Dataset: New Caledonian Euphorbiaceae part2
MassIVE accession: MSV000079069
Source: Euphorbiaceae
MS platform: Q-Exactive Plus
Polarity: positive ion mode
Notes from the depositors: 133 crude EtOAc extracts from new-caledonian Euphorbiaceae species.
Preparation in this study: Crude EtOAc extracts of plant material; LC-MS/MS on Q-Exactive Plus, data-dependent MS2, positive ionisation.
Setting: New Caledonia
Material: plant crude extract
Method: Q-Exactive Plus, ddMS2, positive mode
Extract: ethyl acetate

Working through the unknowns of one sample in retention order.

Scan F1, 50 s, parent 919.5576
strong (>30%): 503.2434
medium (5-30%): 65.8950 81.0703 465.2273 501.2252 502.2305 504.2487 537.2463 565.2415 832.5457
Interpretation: Small ions: 81.0703 C6H9+. No confident formula. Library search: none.

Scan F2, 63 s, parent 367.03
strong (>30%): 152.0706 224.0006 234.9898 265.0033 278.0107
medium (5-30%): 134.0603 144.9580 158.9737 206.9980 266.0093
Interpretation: Small ions: 152.0706 C8H10NO2+. No confident formula. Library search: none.

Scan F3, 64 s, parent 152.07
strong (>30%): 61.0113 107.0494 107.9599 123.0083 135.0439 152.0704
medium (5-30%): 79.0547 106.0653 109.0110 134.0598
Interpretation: Small ions: 134.0598 C8H8NO+, 107.0494 C7H7O+, 106.0653 C7H8N+, 79.0547 C6H7+. No confident formula. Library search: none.

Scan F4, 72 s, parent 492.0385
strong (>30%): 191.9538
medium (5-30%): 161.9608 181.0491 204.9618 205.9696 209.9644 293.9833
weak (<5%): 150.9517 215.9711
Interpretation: Likely inorganic or metal-containing ion.

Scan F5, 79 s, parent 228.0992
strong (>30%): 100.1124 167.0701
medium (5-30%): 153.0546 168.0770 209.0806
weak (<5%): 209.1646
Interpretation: Small ions: 168.0770 C7H10N3O2+, 153.0546 C8H9O3+, 100.1124 C6H14N+. No confident formula. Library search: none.

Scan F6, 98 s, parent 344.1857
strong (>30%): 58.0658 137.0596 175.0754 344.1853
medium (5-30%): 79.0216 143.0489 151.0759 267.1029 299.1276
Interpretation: Small ions: 151.0759 C9H11O2+, 143.0489 C10H7O+. No confident formula. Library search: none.

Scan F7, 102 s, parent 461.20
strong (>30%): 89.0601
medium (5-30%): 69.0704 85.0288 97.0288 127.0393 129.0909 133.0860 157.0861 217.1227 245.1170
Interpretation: Small ions: 157.0861 C8H13O3+, 129.0909 C7H13O2+, 127.0393 C6H7O3+, 97.0288 C5H5O2+, 89.0601 C4H9O2+, 85.0288 C4H5O2+, 69.0704 C5H9+. Often a marker: 89.0601 (polyethylene glycol unit); isomers are possible. No confident formula. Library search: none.

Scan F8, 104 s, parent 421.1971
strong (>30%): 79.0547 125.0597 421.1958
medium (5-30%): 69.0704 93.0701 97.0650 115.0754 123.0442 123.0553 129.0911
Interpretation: Small ions: 129.0911 C7H13O2+, 125.0597 C7H9O2+, 123.0553 C6H7N2O+, 123.0442 C7H7O2+, 115.0754 C6H11O2+, 97.0650 C6H9O+, 93.0701 C7H9+, 79.0547 C6H7+, 69.0704 C5H9+. No confident formula. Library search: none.

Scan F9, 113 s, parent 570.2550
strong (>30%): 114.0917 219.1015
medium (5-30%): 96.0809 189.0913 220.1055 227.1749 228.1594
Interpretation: Small ions: 114.0917 C6H12NO+, 96.0809 C6H10N+. No confident formula. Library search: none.

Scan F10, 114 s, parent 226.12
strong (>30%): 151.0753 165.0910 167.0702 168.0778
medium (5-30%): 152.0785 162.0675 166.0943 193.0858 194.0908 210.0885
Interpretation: No confident formula. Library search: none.

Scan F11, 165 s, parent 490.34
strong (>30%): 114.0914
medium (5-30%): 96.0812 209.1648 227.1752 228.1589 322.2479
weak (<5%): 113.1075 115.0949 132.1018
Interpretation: Small ions: 114.0914 C6H12NO+, 96.0812 C6H10N+. No confident formula. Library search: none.

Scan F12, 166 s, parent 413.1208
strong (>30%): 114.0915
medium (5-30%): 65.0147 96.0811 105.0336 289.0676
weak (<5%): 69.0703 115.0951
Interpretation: Small ions: 114.0915 C6H12NO+, 96.0811 C6H10N+. No confident formula. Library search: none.

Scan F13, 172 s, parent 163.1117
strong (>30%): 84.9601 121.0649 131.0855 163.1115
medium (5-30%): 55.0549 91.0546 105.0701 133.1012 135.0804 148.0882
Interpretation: Small ions: 135.0804 C9H11O+, 131.0855 C10H11+, 121.0649 C8H9O+, 105.0701 C8H9+, 91.0546 C7H7+. Often a marker: 91.0546 (benzyl or tropylium); isomers are possible. No confident formula. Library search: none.

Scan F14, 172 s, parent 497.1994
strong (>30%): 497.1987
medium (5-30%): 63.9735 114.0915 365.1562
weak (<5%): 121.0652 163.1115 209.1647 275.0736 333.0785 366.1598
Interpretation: Small ions: 121.0652 C8H9O+, 114.0915 C6H12NO+. No confident formula. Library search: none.

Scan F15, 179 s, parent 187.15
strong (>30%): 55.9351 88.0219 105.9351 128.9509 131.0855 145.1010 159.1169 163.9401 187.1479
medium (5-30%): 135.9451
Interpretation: Small ions: 159.1169 C12H15+, 131.0855 C10H11+. No confident formula. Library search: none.

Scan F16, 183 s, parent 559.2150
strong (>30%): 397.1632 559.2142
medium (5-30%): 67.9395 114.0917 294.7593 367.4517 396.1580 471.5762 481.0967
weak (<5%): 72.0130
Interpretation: Small ions: 114.0917 C6H12NO+. No confident formula. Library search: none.

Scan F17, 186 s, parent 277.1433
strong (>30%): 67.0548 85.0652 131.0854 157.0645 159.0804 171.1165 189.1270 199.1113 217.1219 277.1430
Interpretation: Small ions: 131.0854 C10H11+, 85.0652 C5H9O+, 67.0548 C5H7+. No confident formula. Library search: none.

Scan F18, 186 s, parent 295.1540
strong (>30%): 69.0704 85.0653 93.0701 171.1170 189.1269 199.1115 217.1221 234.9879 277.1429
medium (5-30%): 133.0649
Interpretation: Small ions: 171.1170 C13H15+, 93.0701 C7H9+, 85.0653 C5H9O+, 69.0704 C5H9+. No confident formula. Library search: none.

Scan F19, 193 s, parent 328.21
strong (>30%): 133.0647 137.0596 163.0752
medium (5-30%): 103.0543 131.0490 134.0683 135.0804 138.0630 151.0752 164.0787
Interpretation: Small ions: 135.0804 C9H11O+, 103.0543 C8H7+. No confident formula. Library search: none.

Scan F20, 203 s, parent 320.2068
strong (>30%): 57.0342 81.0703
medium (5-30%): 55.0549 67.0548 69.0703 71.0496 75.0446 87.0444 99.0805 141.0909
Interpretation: Small ions: 141.0909 C8H13O2+, 99.0805 C6H11O+, 87.0444 C4H7O2+, 81.0703 C6H9+, 75.0446 C3H7O2+, 71.0496 C4H7O+, 69.0703 C5H9+, 67.0548 C5H7+. No confident formula. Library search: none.

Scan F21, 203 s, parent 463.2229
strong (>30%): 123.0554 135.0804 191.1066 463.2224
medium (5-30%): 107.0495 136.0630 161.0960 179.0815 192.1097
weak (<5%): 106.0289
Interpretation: Small ions: 161.0960 C11H13O+, 135.0804 C9H11O+, 123.0554 C6H7N2O+, 107.0495 C7H7O+. No confident formula. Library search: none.

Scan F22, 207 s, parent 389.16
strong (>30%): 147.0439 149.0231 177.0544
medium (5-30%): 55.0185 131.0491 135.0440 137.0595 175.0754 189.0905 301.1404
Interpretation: Small ions: 149.0231 C8H5O3+. Often a marker: 149.0231 (phthalate); isomers are possible. No confident formula. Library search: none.

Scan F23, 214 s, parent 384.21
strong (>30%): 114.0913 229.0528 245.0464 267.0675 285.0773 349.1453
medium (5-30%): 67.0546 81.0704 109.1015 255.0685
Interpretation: Small ions: 114.0913 C6H12NO+, 109.1015 C8H13+, 81.0704 C6H9+, 67.0546 C5H7+. No confident formula. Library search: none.

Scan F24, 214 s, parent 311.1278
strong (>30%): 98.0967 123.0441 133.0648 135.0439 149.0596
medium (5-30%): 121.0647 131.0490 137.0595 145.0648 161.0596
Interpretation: Small ions: 123.0441 C7H7O2+, 121.0647 C8H9O+, 98.0967 C6H12N+. No confident formula. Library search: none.

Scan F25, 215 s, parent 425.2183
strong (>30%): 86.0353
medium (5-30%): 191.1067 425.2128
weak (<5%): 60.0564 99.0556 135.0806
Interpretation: No confident formula. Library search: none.

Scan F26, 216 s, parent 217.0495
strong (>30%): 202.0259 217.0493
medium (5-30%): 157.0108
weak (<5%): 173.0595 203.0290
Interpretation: No confident formula. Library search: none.

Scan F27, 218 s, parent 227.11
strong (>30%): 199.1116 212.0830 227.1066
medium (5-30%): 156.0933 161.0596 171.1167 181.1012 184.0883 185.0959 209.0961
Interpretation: No confident formula. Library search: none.

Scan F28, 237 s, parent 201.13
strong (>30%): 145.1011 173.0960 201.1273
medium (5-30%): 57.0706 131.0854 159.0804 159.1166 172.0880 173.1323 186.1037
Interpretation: No confident formula. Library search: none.

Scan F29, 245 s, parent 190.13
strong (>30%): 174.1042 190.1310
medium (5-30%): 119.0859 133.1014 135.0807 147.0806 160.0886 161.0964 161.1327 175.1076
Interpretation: No confident formula. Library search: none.

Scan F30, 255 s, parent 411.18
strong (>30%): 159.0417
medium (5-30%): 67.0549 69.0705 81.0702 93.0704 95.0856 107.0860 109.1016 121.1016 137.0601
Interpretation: Small ions: 137.0601 C8H9O2+, 109.1016 C8H13+, 107.0860 C8H11+, 95.0856 C7H11+, 93.0704 C7H9+, 81.0702 C6H9+, 69.0705 C5H9+, 67.0549 C5H7+. No confident formula. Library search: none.

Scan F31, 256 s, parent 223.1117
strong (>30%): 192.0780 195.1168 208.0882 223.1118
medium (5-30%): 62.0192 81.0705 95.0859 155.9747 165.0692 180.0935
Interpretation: Small ions: 81.0705 C6H9+. No confident formula. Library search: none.

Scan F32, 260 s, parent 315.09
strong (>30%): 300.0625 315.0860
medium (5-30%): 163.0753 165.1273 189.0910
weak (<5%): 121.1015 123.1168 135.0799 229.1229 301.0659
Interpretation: Small ions: 165.1273 C11H17O+, 123.1168 C9H15+. No confident formula. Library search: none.

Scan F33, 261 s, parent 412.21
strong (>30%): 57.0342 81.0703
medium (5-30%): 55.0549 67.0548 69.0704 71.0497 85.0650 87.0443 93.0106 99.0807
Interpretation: Small ions: 99.0807 C6H11O+, 87.0443 C4H7O2+, 85.0650 C5H9O+, 81.0703 C6H9+, 71.0497 C4H7O+, 69.0704 C5H9+, 67.0548 C5H7+. No confident formula. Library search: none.

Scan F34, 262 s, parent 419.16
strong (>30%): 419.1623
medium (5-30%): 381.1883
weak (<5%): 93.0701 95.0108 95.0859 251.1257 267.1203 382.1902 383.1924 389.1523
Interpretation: Small ions: 95.0859 C7H11+, 93.0701 C7H9+. No confident formula. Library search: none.
